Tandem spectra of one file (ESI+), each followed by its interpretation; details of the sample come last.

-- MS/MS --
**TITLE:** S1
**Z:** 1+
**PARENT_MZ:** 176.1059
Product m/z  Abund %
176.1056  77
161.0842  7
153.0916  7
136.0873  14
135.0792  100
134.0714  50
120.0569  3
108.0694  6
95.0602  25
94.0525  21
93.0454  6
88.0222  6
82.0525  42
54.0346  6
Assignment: Tentative composition C11H14NO+. This scan alone may not settle the call. Retention time: 454 s.

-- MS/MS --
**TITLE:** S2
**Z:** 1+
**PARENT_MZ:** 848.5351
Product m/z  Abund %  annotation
781.5545  4
780.5474  10
722.4810  3
721.4753  6
598.4873  6
597.4849  12
575.5046  6
184.0733  20
146.9817  100  C2H5NaO4P+
109.1012  5  C8H13+
95.0855  7  C7H11+
86.0964  43  C5H12N+
81.0699  7  C6H9+
71.0857  5  C5H11+
67.0545  5  C5H7+
57.0703  4  C4H9+
Assignment: Tentative composition C45H80NNaO10P+. Another ion of the same compound would help confirm this. Confidence 0.66. Retention time: 459 s.

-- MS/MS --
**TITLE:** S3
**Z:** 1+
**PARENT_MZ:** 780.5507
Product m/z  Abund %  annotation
721.4771  3
598.4857  4
597.4846  8
184.0734  100  C5H15NO4P+
146.9818  57
124.9998  4  C2H6O4P+
95.0854  5  C7H11+
86.0964  35  C5H12N+
81.0699  5  C6H9+
67.0545  4
57.0703  3
Assignment: A weak lead: PC 36:5, C44H78NO8P, [M+H]+. Confidence 0.68. Retention time: 460 s.

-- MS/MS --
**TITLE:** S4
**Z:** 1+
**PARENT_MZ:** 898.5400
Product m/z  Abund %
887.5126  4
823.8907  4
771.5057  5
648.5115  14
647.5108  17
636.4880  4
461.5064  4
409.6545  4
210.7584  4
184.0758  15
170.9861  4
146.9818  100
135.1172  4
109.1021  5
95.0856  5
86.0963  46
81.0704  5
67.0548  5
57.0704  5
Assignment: Low-mass fragments fit 95.0856 C7H11+, 86.0963 C5H12N+. Formula: undetermined. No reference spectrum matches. Retention time: 439 s.

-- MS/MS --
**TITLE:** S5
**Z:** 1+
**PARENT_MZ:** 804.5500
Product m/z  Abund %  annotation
746.4789  3
745.4772  6  C41H71NaO8P+ (loss of C3H9N)
623.4973  5
622.4872  11
621.4840  20
313.2725  5  C19H37O3+
184.0732  21
146.9817  100  C2H5NaO4P+
119.0855  3
109.1011  3
105.0698  4
95.0854  8  C7H11+
93.0698  4
91.0541  4  C7H7+
86.0964  58  C5H12N+
85.1012  4
83.0855  3
81.0699  7  C6H9+
79.0543  3
71.0857  5  C5H11+
71.0732  4
67.0545  5  C5H7+
57.0702  6  C4H9+
Assignment: C44H80NNaO8P+; most likely C44H80NO8P as [M+Na]+. No structure assigned. Class: Glycerophospholipids. Confidence 0.74. Retention time: 438 s.

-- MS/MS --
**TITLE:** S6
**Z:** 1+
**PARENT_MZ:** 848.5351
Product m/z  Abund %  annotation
781.5483  4
780.5518  8
722.4763  5
721.4770  7
598.4890  6
597.4846  18
575.5134  4
184.0734  14
146.9817  100  C2H5NaO4P+
95.0854  8  C7H11+
86.0964  44  C5H12N+
81.0699  7  C6H9+
71.0862  4
67.0545  5  C5H7+
57.0703  5  C4H9+
Assignment: Tentative composition C45H80NNaO10P+. Another ion of the same compound would help confirm this. Confidence 0.80. Retention time: 438 s.

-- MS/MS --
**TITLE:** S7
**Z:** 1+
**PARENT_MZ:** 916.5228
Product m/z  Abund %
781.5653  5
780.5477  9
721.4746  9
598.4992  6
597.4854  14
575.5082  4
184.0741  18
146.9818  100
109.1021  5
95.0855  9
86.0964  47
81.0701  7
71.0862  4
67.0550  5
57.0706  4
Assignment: Low-mass fragments fit 109.1021 C8H13+, 95.0855 C7H11+, 86.0964 C5H12N+, 81.0701 C6H9+. Formula: undetermined. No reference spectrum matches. Retention time: 461 s.

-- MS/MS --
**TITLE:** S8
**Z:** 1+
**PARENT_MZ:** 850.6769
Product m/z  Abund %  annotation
850.6840  4  precursor
722.4949  3
599.5005  3
598.4941  4
184.0733  100
147.9865  3
146.9818  74  C2H5NaO4P+
125.0005  4
95.0860  3
86.0964  30  C5H12N+
81.0704  5  C6H9+
71.0736  3
Assignment: Tentative composition C47H94N3NaO6P+. Another ion of the same compound would help confirm this. Confidence 0.74. Retention time: 455 s.

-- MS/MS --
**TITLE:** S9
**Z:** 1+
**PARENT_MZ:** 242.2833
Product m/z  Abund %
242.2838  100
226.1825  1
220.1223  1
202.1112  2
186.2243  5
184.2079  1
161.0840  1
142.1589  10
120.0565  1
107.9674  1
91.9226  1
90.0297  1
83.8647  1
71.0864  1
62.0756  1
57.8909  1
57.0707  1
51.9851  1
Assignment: The ion is C16H36N+. This scan alone may not settle the call. Retention time: 453 s.

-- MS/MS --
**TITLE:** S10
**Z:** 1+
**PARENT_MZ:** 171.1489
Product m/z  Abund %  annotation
171.1491  100  precursor
130.0621  3
100.1127  3
89.0708  80  C3H9N2O+ (loss of C6H10)
86.0968  4  C5H12N+ (loss of C4H7NO)
83.0857  16  C6H11+ (loss of C3H8N2O)
72.0446  51  C3H6NO+ (loss of C6H13N)
55.0549  4  C4H7+
Assignment: C9H19N2O+; most likely C9H18N2O as [M+H]+. No structure assigned. Confidence 0.89. Retention time: 453 s.
Structure candidates for C9H18N2O [M+H]+, most likely first: 28% 3-Cyclohexyl-1,1-dimethylurea, CN(C)C(=O)NC1CCCCC1 | 72% none of these

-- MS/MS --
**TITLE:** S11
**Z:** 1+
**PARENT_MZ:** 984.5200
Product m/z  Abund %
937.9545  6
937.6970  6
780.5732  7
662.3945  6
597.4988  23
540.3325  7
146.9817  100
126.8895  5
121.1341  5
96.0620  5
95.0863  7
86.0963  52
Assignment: Low-mass fragments fit 95.0863 C7H11+, 86.0963 C5H12N+. Often a marker: 86.0963 (leucine or isoleucine immonium); isomers are possible. Formula: undetermined. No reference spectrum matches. Retention time: 443 s.

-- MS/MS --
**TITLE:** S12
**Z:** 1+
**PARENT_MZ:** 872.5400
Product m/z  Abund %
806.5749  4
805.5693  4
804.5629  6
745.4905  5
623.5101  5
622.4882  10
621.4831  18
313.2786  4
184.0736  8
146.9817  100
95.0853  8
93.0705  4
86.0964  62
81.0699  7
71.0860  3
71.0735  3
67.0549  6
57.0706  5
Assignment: Low-mass fragments fit 95.0853 C7H11+, 86.0964 C5H12N+, 81.0699 C6H9+, 67.0549 C5H7+, 57.0706 C4H9+. Formula: undetermined. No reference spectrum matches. Retention time: 457 s.

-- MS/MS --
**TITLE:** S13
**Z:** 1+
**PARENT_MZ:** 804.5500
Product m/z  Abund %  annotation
745.4767  4
623.4993  4
622.4879  6
621.4846  15
184.0734  100
146.9818  71  C2H5NaO4P+
124.9999  6
109.1012  3
95.0855  7  C7H11+
86.0964  51  C5H12N+
81.0699  5  C6H9+
71.0858  4
67.0545  4  C5H7+
57.0703  5  C4H9+
Assignment: Tentative composition C44H80NNaO8P+. Class: Glycerophospholipids. Confidence 0.88. Retention time: 461 s.

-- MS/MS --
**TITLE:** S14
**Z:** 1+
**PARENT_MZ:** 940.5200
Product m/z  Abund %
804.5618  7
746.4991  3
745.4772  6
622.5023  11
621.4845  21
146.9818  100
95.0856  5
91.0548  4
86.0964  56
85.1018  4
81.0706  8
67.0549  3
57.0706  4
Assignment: Low-mass fragments fit 86.0964 C5H12N+, 81.0706 C6H9+. Often a marker: 86.0964 (leucine or isoleucine immonium); isomers are possible. Formula: undetermined. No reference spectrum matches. Retention time: 441 s.

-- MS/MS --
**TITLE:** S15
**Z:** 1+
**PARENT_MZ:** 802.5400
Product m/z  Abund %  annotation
745.4780  12  C41H71NaO8P+ (loss of C3H7N)
621.4841  41
313.2728  6  C19H37O3+
184.0732  14
146.9817  100  C2H5NaO4P+
119.0857  4  C9H11+
109.1012  3
105.0698  3
95.0854  8  C7H11+
93.0697  3
91.0542  5  C7H7+
86.0964  58  C5H12N+
85.1012  4
83.0855  3
81.0698  6  C6H9+
79.0543  3
71.0857  6  C5H11+
71.0732  3
67.0545  5  C5H7+
57.0703  6  C4H9+
Assignment: C44H78NNaO8P+; most likely C44H78NO8P as [M+Na]+. No structure assigned. Class: Glycerophospholipids. This scan alone may not settle the call. Confidence 0.83. Retention time: 451 s.

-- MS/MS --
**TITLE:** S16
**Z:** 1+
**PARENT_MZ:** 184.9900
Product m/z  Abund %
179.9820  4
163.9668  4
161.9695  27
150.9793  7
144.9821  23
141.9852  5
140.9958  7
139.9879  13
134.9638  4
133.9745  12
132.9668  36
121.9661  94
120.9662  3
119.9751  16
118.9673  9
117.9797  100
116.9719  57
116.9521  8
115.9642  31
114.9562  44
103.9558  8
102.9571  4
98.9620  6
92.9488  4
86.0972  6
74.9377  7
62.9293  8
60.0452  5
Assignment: Reads as inorganic or metal-containing ion. Confidence 0.80. Retention time: 458 s.

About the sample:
Source: Homo sapiens
MS platform: Q Exactive
Preparation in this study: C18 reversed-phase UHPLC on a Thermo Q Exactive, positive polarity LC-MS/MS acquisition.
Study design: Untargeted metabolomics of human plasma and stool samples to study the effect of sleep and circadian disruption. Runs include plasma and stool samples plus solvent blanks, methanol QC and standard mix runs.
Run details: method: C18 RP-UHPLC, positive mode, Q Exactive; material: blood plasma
Project: ONR HumanStudy
